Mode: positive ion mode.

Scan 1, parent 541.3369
154.0957=14
187.0534=17
211.1308=25
225.1469=72
259.1158=18
299.1306=14 (C11H23O9+)
340.3228=16
357.1918=43
358.1766=15
371.2062=28
395.2763=68 (C21H40NaO5+)
396.2794=17
407.7585=15
541.3331=100 (precursor)
Annotation: Ion formula probably C27H50NaO9+. This scan alone may not settle the call. Confidence 0.75. Eluted at 334 s.

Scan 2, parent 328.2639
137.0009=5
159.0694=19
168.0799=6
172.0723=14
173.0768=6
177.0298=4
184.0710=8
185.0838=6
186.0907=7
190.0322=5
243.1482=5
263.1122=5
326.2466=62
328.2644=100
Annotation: Ion formula probably C22H34NO+. This scan alone may not settle the call. Eluted at 335 s.

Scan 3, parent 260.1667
146.0611=5 (C9H8NO+)
147.0627=12
158.0610=8 (C10H8NO+)
159.0643=5
160.1110=2 (C11H14N+)
162.0526=2
171.0298=2
175.0631=41
176.0665=6
186.0921=6 (C12H12NO+ loss of C4H10O)
188.0637=4
202.0832=3
258.1454=4
260.1637=100 (precursor)
Annotation: Tentatively 2-heptyl-3-hydroxy-4(1H)-Quinolone, CCCCCCCc1nc2ccccc2c(O)c1O (C16H21NO2, [M+H]+). Confidence 0.51. Eluted at 336 s.
Possible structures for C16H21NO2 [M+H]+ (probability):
  0.51 2-heptyl-3-hydroxy-4(1H)-Quinolone, CCCCCCCc1nc2ccccc2c(O)c1O
  0.49 none of these

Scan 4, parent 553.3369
85.0289=22 (C4H5O2+)
187.0555=33
211.1292=85 (C10H20NaO3+)
212.1310=21
239.1588=21
309.2100=15
315.1363=16
357.1875=100
358.1891=43
391.1718=16
407.2723=90 (C22H40NaO5+)
408.2813=34
409.2883=37 (C22H42NaO5+)
411.1887=17
Annotation: C28H50NaO9+; most likely C28H50O9 as [M+Na]+. No structure assigned. Class: Fatty Acyls. This scan alone may not settle the call. Confidence 0.92. Eluted at 339 s.
Possible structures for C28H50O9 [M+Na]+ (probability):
  0.18 CCCCCCC=CCC(CC(=O)OC(CCCCCCC)CC(=O)O)OC1OC(C)C(O)C(O)C1O
  0.06 CCCCCCCC=CC(CC(=O)O)OC(=O)CC(CCCCCCC)OC1OC(C)C(O)C(O)C1O (in silico)
  0.76 none of these

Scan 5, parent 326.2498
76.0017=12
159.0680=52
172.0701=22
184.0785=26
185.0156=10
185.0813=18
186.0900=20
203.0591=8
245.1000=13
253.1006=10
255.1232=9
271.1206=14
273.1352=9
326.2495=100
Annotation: Ion formula probably C22H32NO+. This scan alone may not settle the call. Eluted at 341 s.

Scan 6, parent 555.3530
187.0512=8
211.1301=59 (C10H20NaO3+)
212.1319=10
237.1483=18
239.1704=20
357.1881=25
358.1875=16
379.1383=8
385.2193=22
407.2741=12 (C22H40NaO5+)
409.2889=62 (C22H42NaO5+)
410.2892=17
553.3302=39
555.3476=100 (precursor)
Annotation: [M+Na]+ of C28H52O9; a weak lead is CCCCCCCCCC(CC(=O)O)OC(=O)CC(CCCCCCC)OC1OC(C)C(O)C(O)C1O or something close to it. Class: Fatty Acyls. Confidence 0.52. Eluted at 343 s.
Possible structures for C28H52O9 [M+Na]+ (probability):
  0.44 CCCCCCCCCC(CC(=O)O)OC(=O)CC(CCCCCCC)OC1OC(C)C(O)C(O)C1O
  0.11 CCCCCCCCCC(CC(=O)OC(CCCCCCC)CC(=O)O)OC1OC(C)C(O)C(O)C1O
  0.45 none of these

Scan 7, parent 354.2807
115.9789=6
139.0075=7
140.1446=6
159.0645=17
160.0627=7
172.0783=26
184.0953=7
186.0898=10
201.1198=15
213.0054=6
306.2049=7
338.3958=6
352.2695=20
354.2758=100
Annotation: Ion formula probably C24H36NO+. This scan alone may not settle the call. Eluted at 343 s.

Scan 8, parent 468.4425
102.0936=7
103.0897=4
159.0644=4
286.1771=4
291.0934=4
308.9551=4
311.2937=86 (C20H39O2+)
312.2933=16 (C19H38NO2+)
328.3242=14 (C20H42NO2+)
329.3189=4
368.3493=100 (C23H46NO2+)
369.3555=25
375.0046=4
468.4374=34 (precursor)
Annotation: [M+H]+ of C29H57NO3; a weak lead is CCCCCCCCCCCCCCCCCC(=O)OCCN1C(C)(C)CC(O)CC1(C)C or something close to it. Class: Fatty Acyls. Confidence 0.60. Eluted at 345 s.
Possible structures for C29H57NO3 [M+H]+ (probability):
  0.60 CCCCCCCCCCCCCCCCCC(=O)OCCN1C(C)(C)CC(O)CC1(C)C
  0.40 none of these

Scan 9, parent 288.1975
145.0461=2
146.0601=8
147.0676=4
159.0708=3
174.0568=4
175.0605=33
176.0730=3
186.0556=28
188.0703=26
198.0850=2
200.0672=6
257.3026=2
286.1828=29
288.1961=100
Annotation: Reads as magnesium adduct ion (MgC14H29N2ONa+). Confidence 0.58. Eluted at 351 s.

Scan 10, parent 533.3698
83.0819=8
107.0862=11 (C8H11+)
111.1107=8
125.0973=9 (C8H13O+)
135.1170=31 (C10H15+)
153.1271=100 (C10H17O+)
163.1474=57 (C12H19+)
164.1521=12
171.1377=55 (C10H19O2+)
181.1577=96 (C12H21O+)
182.1595=8
183.1641=7
199.1689=36 (C12H23O2+)
200.1720=10
Annotation: [M+H]+ of C28H52O9; a weak lead is CCCCCCCCCC(CC(=O)OC(CCCCCCC)CC(=O)O)OC1OC(C)C(O)C(O)C1O or something close to it. Class: Fatty Acyls. Confidence 0.52. Eluted at 353 s.
Possible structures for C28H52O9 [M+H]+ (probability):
  0.26 CCCCCCCCCC(CC(=O)OC(CCCCCCC)CC(=O)O)OC1OC(C)C(O)C(O)C1O
  0.18 CCCCCCCCCC(CC(=O)O)OC(=O)CC(CCCCCCC)OC1OC(C)C(O)C(O)C1O
  0.56 none of these

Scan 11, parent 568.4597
113.1275=7
123.1160=12 (C9H15+)
246.1391=5
303.2013=5
311.2961=33 (C20H39O2+)
312.2968=7
329.7405=5
331.1309=6
368.3519=100 (C23H46NO2+)
369.3532=29
383.1958=7
395.3857=7 (C26H51O2+)
566.3992=7
568.4628=20 (precursor)
Annotation: C33H62NO6+; most likely C33H61NO6 as [M+H]+. No structure assigned. This scan alone may not settle the call. Confidence 0.77. Eluted at 355 s.
Possible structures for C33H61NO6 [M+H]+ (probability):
  0.16 CCCCCCCCCCCCCCCCCC(=O)OCCN1C(C)(C)CC(OC(=O)CCC(=O)O)CC1(C)C (in silico)
  0.84 none of these

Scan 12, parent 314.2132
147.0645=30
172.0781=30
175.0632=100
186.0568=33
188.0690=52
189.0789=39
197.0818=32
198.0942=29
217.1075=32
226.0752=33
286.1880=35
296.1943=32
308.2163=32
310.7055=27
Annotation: Ion formula probably C20H28NO2+. Eluted at 358 s.

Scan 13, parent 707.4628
111.0355=7
121.1089=9
129.0887=13
147.0643=14 (C6H11O4+)
153.1311=8
163.0529=7 (C13H7+)
163.1474=24 (C12H19+)
171.1293=7
181.1580=100 (C12H21O+)
182.1608=7
199.1686=49 (C12H23O2+)
200.1717=7
217.1840=8
293.1221=11 (C12H21O8+)
Annotation: Ion formula probably C36H67O13+. This scan alone may not settle the call. Confidence 0.71. Eluted at 360 s.
Possible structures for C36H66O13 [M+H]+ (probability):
  0.13 CCCCCCCCCC(CC(=O)O)OC(=O)CC(CCCCCCCCC)OC1OC(C)C(O)C(O)C1OC1OC(C)C(O)C(O)C1O
  0.87 none of these

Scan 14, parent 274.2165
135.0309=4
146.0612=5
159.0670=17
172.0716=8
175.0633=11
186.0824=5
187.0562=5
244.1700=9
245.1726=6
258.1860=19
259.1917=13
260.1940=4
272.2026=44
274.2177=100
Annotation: Ion formula C18H28NO+; adduct and structure open. This scan alone may not settle the call. Eluted at 372 s.

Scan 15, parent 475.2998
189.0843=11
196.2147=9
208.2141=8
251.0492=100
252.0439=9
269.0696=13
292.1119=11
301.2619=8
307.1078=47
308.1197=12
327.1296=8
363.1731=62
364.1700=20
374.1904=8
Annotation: C28H44O4P+; most likely C28H43O4P as [M+H]+. No structure assigned. Eluted at 374 s.

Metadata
Organism: Pseudomonas aeruginosa
MS platform: microTOF LC
Study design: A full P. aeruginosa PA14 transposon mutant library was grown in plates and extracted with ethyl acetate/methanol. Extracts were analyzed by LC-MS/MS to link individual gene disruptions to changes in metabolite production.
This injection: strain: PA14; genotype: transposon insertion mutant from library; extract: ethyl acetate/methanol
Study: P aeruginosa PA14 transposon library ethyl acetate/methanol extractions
